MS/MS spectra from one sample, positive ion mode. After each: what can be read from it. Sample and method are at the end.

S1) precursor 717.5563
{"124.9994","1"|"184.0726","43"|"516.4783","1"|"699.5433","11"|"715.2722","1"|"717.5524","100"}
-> Tentative composition C39H78N2O7P+. Eluted at 5.5 min.
Annotated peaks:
184.0726 = C5H15NO4P+
699.5433 = C39H76N2O6P+ (H2O lost)
717.5524 = C39H78N2O7P+ (precursor)

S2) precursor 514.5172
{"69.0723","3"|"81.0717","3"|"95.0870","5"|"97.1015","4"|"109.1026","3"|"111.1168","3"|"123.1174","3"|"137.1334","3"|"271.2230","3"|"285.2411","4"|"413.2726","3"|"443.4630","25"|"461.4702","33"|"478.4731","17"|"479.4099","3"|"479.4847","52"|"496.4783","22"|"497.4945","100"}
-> Candidate ion formulas, none certain: C32H68NO3+ (66% of fragment height). If C32H68NO3+: fragments: 497.4945 C32H65O3+, 479.4847 C32H63O2+, 461.4702 C32H61O+, 443.4630 C32H59+. Eluted at 6.0 min.

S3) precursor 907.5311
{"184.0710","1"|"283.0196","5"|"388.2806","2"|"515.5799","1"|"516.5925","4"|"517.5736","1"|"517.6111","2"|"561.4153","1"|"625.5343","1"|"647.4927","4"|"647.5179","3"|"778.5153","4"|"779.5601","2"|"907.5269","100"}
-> Ion C47H81NaO13P+, likely [M+Na]+ of C47H81O13P; structure open. Eluted at 5.4 min.
Annotated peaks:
517.5736 = C37H73+
907.5269 = C47H81NaO13P+ (precursor)

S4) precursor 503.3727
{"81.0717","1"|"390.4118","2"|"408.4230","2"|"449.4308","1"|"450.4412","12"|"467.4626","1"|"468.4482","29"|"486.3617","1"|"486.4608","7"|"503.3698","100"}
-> The ion is C29H52NaO5+. Another ion of the same compound would help confirm this. Eluted at 5.4 min.

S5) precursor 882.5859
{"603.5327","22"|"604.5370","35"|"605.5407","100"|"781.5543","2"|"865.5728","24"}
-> Tentative composition C45H87NO13P+. The selected precursor is its M+2 isotope peak. Eluted at 5.8 min.

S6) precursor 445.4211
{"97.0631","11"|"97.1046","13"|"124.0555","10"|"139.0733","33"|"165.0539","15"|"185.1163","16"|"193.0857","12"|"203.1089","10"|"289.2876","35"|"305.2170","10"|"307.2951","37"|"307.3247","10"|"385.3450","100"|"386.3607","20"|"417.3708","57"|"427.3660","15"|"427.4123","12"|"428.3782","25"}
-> Neutral losses: H2O to 427.4123. Eluted at 5.9 min.

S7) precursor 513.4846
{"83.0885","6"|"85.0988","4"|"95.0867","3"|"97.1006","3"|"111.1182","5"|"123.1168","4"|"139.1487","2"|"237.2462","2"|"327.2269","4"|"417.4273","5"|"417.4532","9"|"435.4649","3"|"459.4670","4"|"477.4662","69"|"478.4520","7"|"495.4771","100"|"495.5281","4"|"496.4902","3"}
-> Candidate ion formulas, none certain: C32H65O4+ (47% of fragment height). If right, neutral C32H64O4, [M+H]+. If C32H65O4+: fragments: 495.4771 C32H63O3+, 477.4662 C32H61O2+, 123.1168 C9H15+. Eluted at 6.0 min.

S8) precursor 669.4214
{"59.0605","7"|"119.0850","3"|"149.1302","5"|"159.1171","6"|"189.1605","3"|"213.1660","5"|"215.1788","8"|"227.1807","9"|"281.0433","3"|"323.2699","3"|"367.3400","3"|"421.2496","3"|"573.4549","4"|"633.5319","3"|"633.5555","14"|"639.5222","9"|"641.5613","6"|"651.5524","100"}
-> Fragments with one fitting formula: 159.1171 C12H15+, 59.0605 C2H7N2+. Eluted at 6.0 min.

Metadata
Study design: Aedes albopictus were reared under short-day (diapause-inducing) or long-day (diapause-averting) photoperiod. Eggs were snap-frozen 11 days after oviposition. The study compares metabolomic and lipidomic profiles of diapausing and non-diapausing eggs.
Sample: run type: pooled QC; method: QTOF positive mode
Data set: Metabolomics Workbench ST000722 - GNPS - Metabolomics of Diapause in Aedes albopictus
